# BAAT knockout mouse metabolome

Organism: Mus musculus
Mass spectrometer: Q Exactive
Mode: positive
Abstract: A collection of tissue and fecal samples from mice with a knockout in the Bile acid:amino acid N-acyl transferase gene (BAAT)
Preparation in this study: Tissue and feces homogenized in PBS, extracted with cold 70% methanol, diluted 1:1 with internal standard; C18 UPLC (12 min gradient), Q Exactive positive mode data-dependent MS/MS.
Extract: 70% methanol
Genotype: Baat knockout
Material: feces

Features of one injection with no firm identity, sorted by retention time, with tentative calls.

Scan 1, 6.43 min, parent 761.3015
475.171:100[C23H27N2O9+] 241.133:91[C15H17N2O+] 299.139:42[C17H19N2O3+] 225.102:12[C14H13N2O+] 239.118:10[C15H15N2O+] 226.110:9 457.159:9[C23H25N2O8+] 213.138:7[C14H17N2+] 240.126:7 253.133:6[C16H17N2O+]
-> Ion formula probably C39H45N4O12+.
Ranked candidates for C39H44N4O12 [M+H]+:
Bilirubin glucuronide, C=CC1=C(C)C(=Cc2[nH]c(Cc3[nH]c(C=C4NC(=O)C(C)=C4C=C)c(C)c3CCC(=O)O)c(CCC(=O)OC3OC(C(=O)O)C(O)C(O)C3O)c2C)NC1=O (0.16)
C=CC1=C(C)C(=Cc2[nH]c(Cc3c(CCC(=O)O)c(C)c(C=C4NC(=O)C(C)=C4C=C)n3C3OC(C(=O)O)C(O)C(O)C3O)c(CCC(=O)O)c2C)NC1=O (in silico) (0.06)
mono(glucosyluronic acid)bilirubin, C=CC1=C(C)C(=Cc2[nH]c(Cc3[nH]c(C=C4NC(=O)C(C)=C4C=C)c(C)c3CCC(=O)OC3OC(C(=O)O)C(O)C(O)C3O)c(CCC(=O)O)c2C)NC1=O (0.05)
C=CC1=C(C)C(=Cc2[nH]c(Cc3[nH]c(C=C4NC(=O)C(C)=C4C=C)c(C)c3CCC(=O)O)c(CCC(=O)OC3C(O)C(O)OC(C(=O)O)C3O)c2C)NC1=O (0.03)
none of these (0.70)

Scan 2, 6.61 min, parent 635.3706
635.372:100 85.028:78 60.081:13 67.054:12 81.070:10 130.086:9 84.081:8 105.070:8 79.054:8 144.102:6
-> Small ions: 144.102 C7H14NO2+, 130.086 C6H12NO2+, 105.070 C8H9+, 85.028 C4H5O2+, 84.081 C5H10N+, 81.070 C6H9+, 79.054 C6H7+, 67.054 C5H7+, 60.081 C3H10N+. No formula scored well. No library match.

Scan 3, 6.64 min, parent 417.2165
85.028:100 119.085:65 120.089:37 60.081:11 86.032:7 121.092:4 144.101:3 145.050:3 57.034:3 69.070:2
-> Ranked ion formulas (unconfirmed): C26H29N2O3+ 0.64; C18H33N4O5S+ 0.08. If right, neutral C26H28N2O3, [M+H]+. Assuming C26H29N2O3+: fragment formulas: 119.085 C9H11+, 85.028 C4H5O2+, 60.081 C3H10N+. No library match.

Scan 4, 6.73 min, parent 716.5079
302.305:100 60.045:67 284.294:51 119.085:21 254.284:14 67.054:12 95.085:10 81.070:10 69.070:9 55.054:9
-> Ranked ion formulas (unconfirmed): C42H70NO8+ 0.52. If right, neutral C42H69NO8, [M+H]+. Assuming C42H70NO8+: peaks explained: 302.305 C18H40NO2+, 284.294 C18H38NO+, 254.284 C17H36N+, 119.085 C9H11+, 95.085 C7H11+, 81.070 C6H9+, 69.070 C5H9+, 67.054 C5H7+, 60.045 C2H6NO+, 55.054 C4H7+. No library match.

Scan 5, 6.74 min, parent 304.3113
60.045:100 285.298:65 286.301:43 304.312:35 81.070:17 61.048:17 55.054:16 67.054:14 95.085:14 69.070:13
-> Precursor loses H2O to 286.301. Small ions: 95.085 C7H11+, 81.070 C6H9+, 69.070 C5H9+, 67.054 C5H7+, 60.045 C2H6NO+, 55.054 C4H7+. No formula scored well. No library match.

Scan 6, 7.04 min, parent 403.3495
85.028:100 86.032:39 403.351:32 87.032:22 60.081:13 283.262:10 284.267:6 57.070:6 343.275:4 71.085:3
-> Small ions: 85.028 C4H5O2+, 60.081 C3H10N+, 57.070 C4H9+. No formula scored well. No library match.

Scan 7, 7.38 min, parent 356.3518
338.341:100[C22H44NO+ loss of H2O] 56.050:18[C3H6N+] 69.070:10[C5H9+] 55.054:10[C4H7+] 67.054:9[C5H7+] 308.331:9[C21H42N+ loss of CH4O2] 95.085:8[C7H11+] 81.070:8[C6H9+] 320.331:8[C22H42N+ loss of 2 H2O] 57.070:7[C4H9+]
-> Tentatively the lipid SPB 22:1;O2 (C22H45NO2, [M+H]+).

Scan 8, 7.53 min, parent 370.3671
311.294:100[C20H39O2+ loss of C3H9N] 370.367:73[precursor] 57.070:19[C4H9+] 71.085:9[C5H11+] 95.085:6[C7H11+] 60.081:5[C3H10N+] 97.101:4[C7H13+] 55.054:4 67.054:4 81.070:4
-> [M]+ of C23H48NO2; probably Choline stearate, CCCCCCCCCCCCCCCCCC(=O)OCC[N+](C)(C)C or a near isomer. Likely class: Organonitrogen compounds.
Ranked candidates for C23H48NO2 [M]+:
Choline stearate, CCCCCCCCCCCCCCCCCC(=O)OCC[N+](C)(C)C (0.76)
none of these (0.24)

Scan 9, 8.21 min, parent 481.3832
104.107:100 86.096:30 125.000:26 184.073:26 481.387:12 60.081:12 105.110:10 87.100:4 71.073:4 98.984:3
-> Ion formula probably C25H55NO5P+. The selected precursor is its M+1 isotope peak.

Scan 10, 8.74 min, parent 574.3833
164.008:100[C2H8NNaO4P+] 104.107:77[C5H14NO+] 120.966:65 515.310:32[C25H49NaO7P+ loss of C3H9N] 574.382:28[precursor] 86.096:16[C5H12N+] 146.981:7[C2H5NaO4P+] 91.060:6 60.081:4[C3H10N+] 57.070:4
-> Likely formula C28H58NO7P ([M+Na]+, ion C28H58NNaO7P+). Likely class: Glycerophospholipids.
Ranked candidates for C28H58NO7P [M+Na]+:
CC(C)CCCCCCCCCCCCCC(C)CC(=O)OCC(O)COP(=O)([O-])OCC[N+](C)(C)C (0.06)
CCCCCCCCCCCCCCCCOC(C)(C)C(COP(=O)([O-])OCC[N+](C)(C)C)OC(C)=O (0.05)
none of these (0.89)
